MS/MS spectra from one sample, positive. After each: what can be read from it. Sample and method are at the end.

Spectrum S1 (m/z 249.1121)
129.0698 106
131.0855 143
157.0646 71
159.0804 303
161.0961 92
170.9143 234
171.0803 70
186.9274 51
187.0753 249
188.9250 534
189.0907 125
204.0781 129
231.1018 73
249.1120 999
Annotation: Composition C14H17O4+; not identified further. Estimated probability 1.00. Retention 28 s.
Peak assignments: 129.0698: C10H9+ | 131.0855: C10H11+ | 157.0646: C11H9O+ | 159.0804: C11H11O+ | 161.0961: C11H13O+ | 171.0803: C12H11O+ | 187.0753: C12H11O2+ | 189.0907: C12H13O2+ | 204.0781: C12H12O3+• | 231.1018: C14H15O3+ | 249.1120: precursor

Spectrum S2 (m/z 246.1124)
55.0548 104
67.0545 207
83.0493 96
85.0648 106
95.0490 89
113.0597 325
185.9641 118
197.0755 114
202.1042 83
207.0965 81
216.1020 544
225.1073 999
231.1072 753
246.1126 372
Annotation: Mass differences fit CH2O to 216.1020. Small ions: 113.0597 C6H9O2+, 95.0490 C6H7O+, 85.0648 C5H9O+, 83.0493 C5H7O+, 67.0545 C5H7+. No confident formula. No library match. Retention 29 s.

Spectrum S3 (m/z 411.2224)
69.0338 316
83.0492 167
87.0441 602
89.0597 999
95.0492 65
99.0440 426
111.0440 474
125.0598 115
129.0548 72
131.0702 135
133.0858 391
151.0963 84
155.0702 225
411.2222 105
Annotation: Ion C18H35O10+, likely [M+H]+ of C18H34O10; structure open. Estimated probability 0.88. Retention 34 s.
Possible structures for C18H34O10 [M+H]+ (probability): OCCOCCOCCOC1COC2C(OCCOCCOCCO)COC12 (in silico) 10% | not listed 90%
Peak assignments: 69.0338: C4H5O+ | 83.0492: C5H7O+ | 87.0441: C4H7O2+ | 89.0597: C4H9O2+ | 95.0492: C6H7O+ | 99.0440: C5H7O2+ | 111.0440: C6H7O2+ | 125.0598: C7H9O2+ | 129.0548: C6H9O3+ | 131.0702: C6H11O3+ | 133.0858: C6H13O3+ | 151.0963: C6H15O4+ | 155.0702: C8H11O3+ | 411.2222: precursor

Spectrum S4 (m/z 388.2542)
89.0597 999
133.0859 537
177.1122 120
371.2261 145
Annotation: Likely Octaethylene glycol, OCCOCCOCCOCCOCCOCCOCCOCCO (C16H34O9, [M+NH4]+). Likely class: Organooxygen compounds. Estimated probability 0.89. Retention 38 s.
Possible structures for C16H34O9 [M+NH4]+ (probability): Octaethylene glycol, OCCOCCOCCOCCOCCOCCOCCOCCO 89% | not listed 11%
Peak assignments: 89.0597: C4H9O2+ (*CCOCCO) | 133.0859: C6H13O3+ (*CCOCCOCCO) | 177.1122: C8H17O4+ (*CCOCCOCCOCCO)

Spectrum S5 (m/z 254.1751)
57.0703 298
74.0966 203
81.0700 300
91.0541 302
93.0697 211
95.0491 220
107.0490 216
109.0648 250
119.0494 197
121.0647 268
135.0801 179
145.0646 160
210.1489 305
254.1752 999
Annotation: Tentatively the lipid FA 10:3;O2 amide of isobutylamine (C14H23NO3, [M+H]+). Estimated probability 0.74. Retention 107 s.
Peak assignments: 57.0703: C4H9+ | 74.0966: C4H12N+ | 81.0700: C6H9+ | 91.0541: C7H7+ | 93.0697: C7H9+ | 95.0491: C6H7O+ | 107.0490: C7H7O+ | 109.0648: C7H9O+ | 119.0494: C8H7O+ | 121.0647: C8H9O+ | 135.0801: C9H11O+ | 210.1489: C12H20NO2+ | 254.1752: precursor

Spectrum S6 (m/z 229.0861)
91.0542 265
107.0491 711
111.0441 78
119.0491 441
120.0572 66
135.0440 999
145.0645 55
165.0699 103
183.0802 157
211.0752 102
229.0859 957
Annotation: Likely O=C1C=C(C=Cc2ccc(O)cc2)C=C(O)C1 (C14H12O3, [M+H]+). Likely class: Stilbenes. Estimated probability 0.75. Retention 115 s.
Possible structures for C14H12O3 [M+H]+ (probability): O=C1C=C(C=Cc2ccc(O)cc2)C=C(O)C1 75% | not listed 25%
Peak assignments: 91.0542: C7H7+ benzyl/tropylium | 107.0491: C7H7O+ | 111.0441: C6H7O2+ (*C1=CC(=O)CC(O)=C1) | 119.0491: C8H7O+ (*C=Cc1ccc(O)cc1) | 135.0440: C8H7O2+ (*C=CC1=CC(=O)CC(O)=C1) | 145.0645: C10H9O+ | 165.0699: C13H9+ | 183.0802: C13H11O+ | 211.0752: C14H11O2+ | 229.0859: precursor

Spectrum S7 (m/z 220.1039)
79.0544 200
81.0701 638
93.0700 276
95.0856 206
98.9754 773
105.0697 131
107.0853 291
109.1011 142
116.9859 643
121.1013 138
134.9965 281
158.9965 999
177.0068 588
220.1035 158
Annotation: Small ions: 95.0856 C7H11+, 93.0700 C7H9+, 81.0701 C6H9+, 79.0544 C6H7+. No confident formula. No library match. Retention 159 s.

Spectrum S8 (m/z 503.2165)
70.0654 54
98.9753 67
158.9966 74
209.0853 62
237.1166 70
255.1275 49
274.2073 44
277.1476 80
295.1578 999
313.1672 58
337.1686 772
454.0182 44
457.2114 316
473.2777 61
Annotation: Mass differences fit CH2O2 to 457.2114. Small ions: 70.0654 C4H8N+. No confident formula. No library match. Retention 159 s.

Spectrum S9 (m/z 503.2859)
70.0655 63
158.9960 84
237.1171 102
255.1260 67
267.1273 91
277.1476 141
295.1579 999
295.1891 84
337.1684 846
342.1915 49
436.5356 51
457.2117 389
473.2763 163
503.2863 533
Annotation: Mass differences fit CH2O to 473.2763. Small ions: 70.0655 C4H8N+. No confident formula. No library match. Retention 161 s.

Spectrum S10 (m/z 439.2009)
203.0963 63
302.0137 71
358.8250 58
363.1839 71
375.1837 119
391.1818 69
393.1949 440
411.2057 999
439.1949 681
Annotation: Mass differences fit CO to 411.2057, CH2O2 to 393.1949, CH2O2 + H2O to 375.1837. Formula candidates: C19H37O7P2+ (score 0.37, explains 77%); C24H33NaO4P+ (score 0.10, explains 77%). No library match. Retention 188 s.

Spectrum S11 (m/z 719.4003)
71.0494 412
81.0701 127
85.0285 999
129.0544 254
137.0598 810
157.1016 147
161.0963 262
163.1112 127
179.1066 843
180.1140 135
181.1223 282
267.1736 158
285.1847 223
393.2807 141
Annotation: Formula candidates: C39H59O12+ (score 0.82, explains 92%). The first would be C39H58O12 as [M+H]+. If C39H59O12+: assigned ions: 285.1847 C19H25O2+, 267.1736 C19H23O+, 181.1223 C11H17O2+, 179.1066 C11H15O2+, 163.1112 C11H15O+, 161.0963 C11H13O+, 157.1016 C12H13+, 137.0598 C8H9O2+, 129.0544 C6H9O3+, 85.0285 C4H5O2+, 81.0701 C6H9+, 71.0494 C4H7O+. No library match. Retention 208 s.

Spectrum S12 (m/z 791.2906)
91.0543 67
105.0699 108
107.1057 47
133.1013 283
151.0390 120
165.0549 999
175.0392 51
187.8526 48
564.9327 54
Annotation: Small ions: 133.1013 C10H13+, 105.0699 C8H9+, 91.0543 C7H7+. No confident formula. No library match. Retention 214 s.

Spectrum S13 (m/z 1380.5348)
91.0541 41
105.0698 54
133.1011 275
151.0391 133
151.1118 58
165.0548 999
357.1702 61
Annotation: Small ions: 151.1118 C10H15O+, 133.1011 C10H13+, 105.0698 C8H9+. No confident formula. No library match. Retention 216 s.

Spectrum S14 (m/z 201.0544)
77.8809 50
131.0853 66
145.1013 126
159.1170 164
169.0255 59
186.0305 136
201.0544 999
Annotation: Composition C12H9O3+; not identified further. May be an in-source fragment. Retention 231 s.

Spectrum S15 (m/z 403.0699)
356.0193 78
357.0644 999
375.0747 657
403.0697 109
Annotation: Mass differences fit CO to 375.0747, CH2O2 to 357.0644. Formula candidates: C16H19O10S+ (score 0.47, explains 85%). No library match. Retention 234 s.

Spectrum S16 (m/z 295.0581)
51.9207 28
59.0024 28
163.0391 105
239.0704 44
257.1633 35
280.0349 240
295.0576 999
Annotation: Tentative composition C15H12NaO5+. Estimated probability 0.72. Retention 258 s.
Peak assignments: 163.0391: C9H7O3+ | 280.0349: C14H9NaO5+• | 295.0576: precursor

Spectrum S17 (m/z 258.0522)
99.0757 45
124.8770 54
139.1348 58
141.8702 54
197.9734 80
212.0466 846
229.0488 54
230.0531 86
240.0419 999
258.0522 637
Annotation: Mass differences fit H2O to 240.0419, CH2O2 to 212.0466. Formula candidates: C10H13NO5P+ (score 0.54, explains 53%). The first would be C10H12NO5P as [M+H]+. If C10H13NO5P+: peaks explained: 240.0419 C10H11NO4P+, 212.0466 C9H11NO3P+. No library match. Retention 261 s.

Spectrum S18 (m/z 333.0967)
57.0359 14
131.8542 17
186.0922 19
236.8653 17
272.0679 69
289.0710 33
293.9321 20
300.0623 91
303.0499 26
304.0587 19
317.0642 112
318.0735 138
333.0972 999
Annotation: Tentative composition C17H17O7+. Estimated probability 0.66. Retention 266 s.
Possible structures for C17H16O7 [M+H]+ (probability): 1-hydroxy-2,3,4,8-tetramethoxyxanthen-9-one, COc1c(OC)c(O)c2c(=O)c3c(OC)cccc3oc2c1OC 17% | COc1cc2c(=O)c3c(OC)c(OC)c(OC)cc3oc2cc1O 14% | 1-Hydroxy-2,3,4,7-tetramethoxyxanthone, COc1ccc2oc3c(OC)c(OC)c(OC)c(O)c3c(=O)c2c1 8% | 2-hydroxy-1,3,4,7-tetramethoxyxanthen-9-one, COc1ccc2oc3c(OC)c(OC)c(O)c(OC)c3c(=O)c2c1 5% | 5-hydroxy-1,3,6,7-tetramethoxyxanthen-9-one, COc1cc(OC)c2c(=O)c3cc(OC)c(OC)c(O)c3oc2c1 4% | not listed 52%
Peak assignments: 272.0679: C15H12O5+• | 289.0710: C15H13O6+ | 300.0623: C16H12O6+• | 303.0499: C15H11O7+ | 304.0587: C15H12O7+• | 318.0735: C16H14O7+• | 333.0972: precursor

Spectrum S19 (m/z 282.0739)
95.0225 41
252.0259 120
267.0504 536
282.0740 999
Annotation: Tentative composition C14H13NNaO4+. Likely class: Quinolines and derivatives. Estimated probability 0.55. Retention 269 s.
Possible structures for C14H13NO4 [M+Na]+ (probability): Skimmianine, COc1ccc2c(OC)c3ccoc3nc2c1OC 44% | not listed 56%
Peak assignments: 252.0259: C12H7NNaO4+ | 267.0504: C13H10NNaO4+• | 282.0740: precursor

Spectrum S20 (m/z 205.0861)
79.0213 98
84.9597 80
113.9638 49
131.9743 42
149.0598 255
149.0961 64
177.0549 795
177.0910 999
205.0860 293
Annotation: Ion C12H13O3+, likely [M+H]+ of C12H12O3; structure open. Estimated probability 0.74. Retention 274 s.
Possible structures (probability): 4-(4-ethoxyphenyl)-4-oxobutanoic acid, CCOc1ccc(C(=O)CCC(=O)O)cc1 as [M+H-H2O]+ 10% | O=COc1ccc(O)c2c1C1CCC2C1 as [M+H]+ 3% | not listed 87%
Peak assignments: 149.0598: C9H9O2+ | 149.0961: C10H13O+ | 177.0549: C10H9O3+ | 177.0910: C11H13O2+ | 205.0860: precursor

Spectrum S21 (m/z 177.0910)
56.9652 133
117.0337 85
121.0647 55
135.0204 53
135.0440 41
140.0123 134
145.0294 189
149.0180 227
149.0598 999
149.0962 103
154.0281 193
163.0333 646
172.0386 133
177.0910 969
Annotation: Ion C11H13O2+, likely [M+H]+ of C11H12O2; structure open. Retention 275 s.

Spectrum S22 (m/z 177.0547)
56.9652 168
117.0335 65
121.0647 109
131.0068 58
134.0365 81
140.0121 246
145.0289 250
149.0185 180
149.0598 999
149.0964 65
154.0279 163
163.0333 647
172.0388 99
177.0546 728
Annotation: Ion C10H9O3+, likely [M+H]+ of C10H8O3; structure open. Retention 276 s.

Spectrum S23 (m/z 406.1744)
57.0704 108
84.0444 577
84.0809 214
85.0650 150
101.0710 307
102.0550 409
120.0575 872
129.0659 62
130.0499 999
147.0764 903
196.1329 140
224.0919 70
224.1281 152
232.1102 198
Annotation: Small ions: 147.0764 C5H11N2O3+, 130.0499 C5H8NO3+, 129.0659 C5H9N2O2+, 102.0550 C4H8NO2+, 101.0710 C4H9N2O+, 85.0650 C5H9O+, 84.0809 C5H10N+, 84.0444 C4H6NO+. Possible markers: 84.0809 (lysine or pipecolate immonium), 84.0444 (glutamate or glutamine fragment). No confident formula. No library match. Retention 298 s.

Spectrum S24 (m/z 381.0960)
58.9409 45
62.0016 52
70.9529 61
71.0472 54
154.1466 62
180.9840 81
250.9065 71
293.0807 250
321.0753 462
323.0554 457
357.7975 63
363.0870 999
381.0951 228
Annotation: Mass differences fit C2H4O2 to 321.0753. Formula candidates: C21H17O7+ (score 0.77, explains 59%). The first would be C21H16O7 as [M+H]+. If C21H17O7+: fragments: 363.0870 C21H15O6+, 323.0554 C18H11O6+, 321.0753 C19H13O5+, 293.0807 C18H13O4+. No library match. Retention 326 s.

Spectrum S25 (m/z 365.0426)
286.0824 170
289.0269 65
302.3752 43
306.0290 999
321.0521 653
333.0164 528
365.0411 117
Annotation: Mass differences fit CH4O to 333.0164, CO2 to 321.0521. Formula candidates: C17H14ClO7+ (score 0.20, explains 70%). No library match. Retention 335 s.

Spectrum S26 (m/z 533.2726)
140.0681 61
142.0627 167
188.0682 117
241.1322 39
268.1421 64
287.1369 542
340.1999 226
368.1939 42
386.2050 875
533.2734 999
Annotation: [M+Na]+ of C28H38N4O5; probably Bilaid A, CC(C)C(NC(=O)C(N)Cc1ccccc1)C(=O)NC(C(=O)NC(Cc1ccccc1)C(=O)O)C(C)C or a near isomer. Estimated probability 0.71. Retention 344 s.
Possible structures for C28H38N4O5 [M+Na]+ (probability): Bilaid A, CC(C)C(NC(=O)C(N)Cc1ccccc1)C(=O)NC(C(=O)NC(Cc1ccccc1)C(=O)O)C(C)C 71% | not listed 29%
Peak assignments: 140.0681: C5H11NNaO2+ | 142.0627: C8H9NNa+ | 188.0682: C9H11NNaO2+ | 268.1421: C14H19N3NaO+ | 287.1369: C14H20N2NaO3+ | 340.1999: C18H27N3NaO2+ | 368.1939: C19H27N3NaO3+ | 386.2050: C19H29N3NaO4+ | 533.2734: precursor

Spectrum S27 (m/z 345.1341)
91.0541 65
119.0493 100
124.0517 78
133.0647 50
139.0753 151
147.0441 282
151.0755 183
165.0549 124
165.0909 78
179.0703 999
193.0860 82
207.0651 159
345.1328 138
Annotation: Ion C19H21O6+, likely [M+H]+ of C19H20O6; structure open. Likely class: Stilbenes. Estimated probability 0.78. Retention 368 s.
Peak assignments: 91.0541: C7H7+ | 119.0493: C8H7O+ | 133.0647: C9H9O+ | 139.0753: C8H11O2+ | 147.0441: C9H7O2+ | 151.0755: C9H11O2+ | 165.0549: C9H9O3+ | 165.0909: C10H13O2+ | 179.0703: C10H11O3+ | 193.0860: C11H13O3+ | 207.0651: C11H11O4+ | 345.1328: precursor

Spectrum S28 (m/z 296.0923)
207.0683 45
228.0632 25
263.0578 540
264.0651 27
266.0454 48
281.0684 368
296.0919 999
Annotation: [M+H]+ of C17H13NO4; probably Piperolactam D, COc1c(OC)c(O)c2c3c(cc4ccccc42)NC(=O)c13 or a near isomer. Likely class: Aristolactams. Estimated probability 0.70. Retention 381 s.
Possible structures for C17H13NO4 [M+H]+ (probability): Piperolactam D, COc1c(OC)c(O)c2c3c(cc4ccccc42)NC(=O)c13 22% | Goniopedaline, COc1c(O)c(OC)c2c3c(cc4ccccc42)NC(=O)c13 10% | not listed 68%
Peak assignments: 263.0578: C16H9NO3+• | 264.0651: C16H10NO3+ | 266.0454: C15H8NO4+ | 281.0684: C16H11NO4+• | 296.0919: precursor

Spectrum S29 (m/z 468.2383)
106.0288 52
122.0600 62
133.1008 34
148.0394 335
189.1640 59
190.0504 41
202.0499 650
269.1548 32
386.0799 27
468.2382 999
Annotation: [M+H]+ of C27H33NO6; a weak lead is 11-deacetylpyripyropene O, CC(=O)OC1CCC2(C)C3Cc4c(cc(-c5cccnc5)oc4=O)OC3(C)CCC2C1(C)CO or something close to it. Estimated probability 0.50. Retention 385 s.
Possible structures for C27H33NO6 [M+H]+ (probability): Pyripyropene G, CC(=O)OC1CCC2(C)C3C(O)c4c(cc(-c5cccnc5)oc4=O)OC3(C)CCC2C1(C)C 21% | 11-deacetylpyripyropene O, CC(=O)OC1CCC2(C)C3Cc4c(cc(-c5cccnc5)oc4=O)OC3(C)CCC2C1(C)CO 11% | CC(=O)OC1CC2C(C)C(C)CCC2(C)C2C(O)c3c(cc(-c4cccnc4)oc3=O)OC12C 10% | not listed 58%
Peak assignments: 106.0288: C6H4NO+ | 122.0600: C7H8NO+ | 133.1008: C10H13+ | 148.0394: C8H6NO2+ | 189.1640: C14H21+ | 190.0504: C10H8NO3+ | 202.0499: C11H8NO3+ | 468.2382: precursor

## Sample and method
Instrument: Q Exactive
Preparation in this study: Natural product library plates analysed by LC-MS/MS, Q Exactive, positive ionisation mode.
Material: natural product library plate
Method: Q Exactive, positive mode
Study: NIH NPAC ACONN Natural Products - Q-Exactive - Positive
Accession: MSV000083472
